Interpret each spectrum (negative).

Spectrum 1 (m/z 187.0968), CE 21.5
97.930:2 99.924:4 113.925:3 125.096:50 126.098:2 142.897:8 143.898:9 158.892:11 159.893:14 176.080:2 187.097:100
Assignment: Likely inorganic or metal-containing ion. This scan alone may not settle the call. (p = 0.78). Elutes at 17.7 min.

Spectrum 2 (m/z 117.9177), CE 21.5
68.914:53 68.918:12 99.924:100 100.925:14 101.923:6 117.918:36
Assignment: Likely inorganic or metal-containing ion. (p = 0.65) The spectrum may be mixed. Elutes at 17.7 min.

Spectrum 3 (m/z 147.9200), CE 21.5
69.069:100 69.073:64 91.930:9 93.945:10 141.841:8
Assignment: Likely inorganic or metal-containing ion. This scan alone may not settle the call. (p = 0.78). Elutes at 17.7 min.

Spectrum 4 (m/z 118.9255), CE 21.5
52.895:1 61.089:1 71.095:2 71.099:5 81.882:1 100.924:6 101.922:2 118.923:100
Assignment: Likely inorganic or metal-containing ion. (p = 0.80). Elutes at 17.6 min.

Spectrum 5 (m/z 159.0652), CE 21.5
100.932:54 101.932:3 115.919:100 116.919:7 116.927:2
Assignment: Likely inorganic or metal-containing ion. (p = 0.80) The spectrum may be mixed. Elutes at 17.6 min.

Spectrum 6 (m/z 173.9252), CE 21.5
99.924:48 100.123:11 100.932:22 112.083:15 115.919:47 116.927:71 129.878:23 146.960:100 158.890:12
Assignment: Likely inorganic or metal-containing ion. (p = 0.80). Elutes at 17.7 min.

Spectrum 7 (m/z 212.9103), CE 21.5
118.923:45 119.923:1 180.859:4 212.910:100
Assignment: Likely inorganic or metal-containing ion. (p = 0.80). Elutes at 17.6 min.

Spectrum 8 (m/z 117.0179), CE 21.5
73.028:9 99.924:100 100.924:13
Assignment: Likely inorganic or metal-containing ion. (p = 0.80) The spectrum may be mixed. Elutes at 17.7 min.

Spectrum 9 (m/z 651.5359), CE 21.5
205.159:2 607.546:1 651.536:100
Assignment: Ion C43H71O4-, likely [M-H]- of C43H72O4; structure open. (p = 0.82). Elutes at 17.7 min.
Peak assignments: 651.536: C43H71O4- (precursor) | 607.546: C42H71O2- loss of CO2 | 205.159: C14H21O-

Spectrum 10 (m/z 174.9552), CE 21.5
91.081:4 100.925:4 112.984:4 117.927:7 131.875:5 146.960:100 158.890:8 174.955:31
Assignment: Likely inorganic or metal-containing ion. This scan alone may not settle the call. (p = 0.78). Elutes at 17.6 min.

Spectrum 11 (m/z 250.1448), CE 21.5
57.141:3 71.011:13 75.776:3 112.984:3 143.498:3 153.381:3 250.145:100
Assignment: Likely inorganic or metal-containing ion. This scan alone may not settle the call. (p = 0.78). Elutes at 17.6 min.

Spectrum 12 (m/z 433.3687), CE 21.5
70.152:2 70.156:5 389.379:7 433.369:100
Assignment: Composition C28H49O3-; not identified further. This scan alone may not settle the call. Elutes at 17.6 min.

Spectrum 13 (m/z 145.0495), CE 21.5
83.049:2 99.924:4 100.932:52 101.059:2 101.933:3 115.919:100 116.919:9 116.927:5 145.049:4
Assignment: Likely inorganic or metal-containing ion. (p = 0.80) The spectrum may be mixed. Elutes at 17.6 min.

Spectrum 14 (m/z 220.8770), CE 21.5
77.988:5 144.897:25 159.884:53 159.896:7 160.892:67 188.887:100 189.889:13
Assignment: Likely inorganic or metal-containing ion. (p = 0.80). Elutes at 17.7 min.

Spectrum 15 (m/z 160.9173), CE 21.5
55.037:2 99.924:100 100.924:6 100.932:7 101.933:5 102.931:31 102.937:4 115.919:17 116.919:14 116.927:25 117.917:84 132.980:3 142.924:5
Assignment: Likely inorganic or metal-containing ion. (p = 0.80) The spectrum may be mixed. Elutes at 17.6 min.

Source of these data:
Organism or sample type: Solanum lycopersicum
Acquired on: Thermo Q Exactive Plus Orbitrap
Preparation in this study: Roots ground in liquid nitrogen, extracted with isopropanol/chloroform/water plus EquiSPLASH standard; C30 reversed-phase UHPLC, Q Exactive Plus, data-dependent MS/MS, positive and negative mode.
Sample metadata: treatment: hypoxia (48 h waterlogging); extract: isopropanol/chloroform/methanol lipid extraction; method: C30 reversed phase, negative mode; material: roots; strain: Moneymaker
Title: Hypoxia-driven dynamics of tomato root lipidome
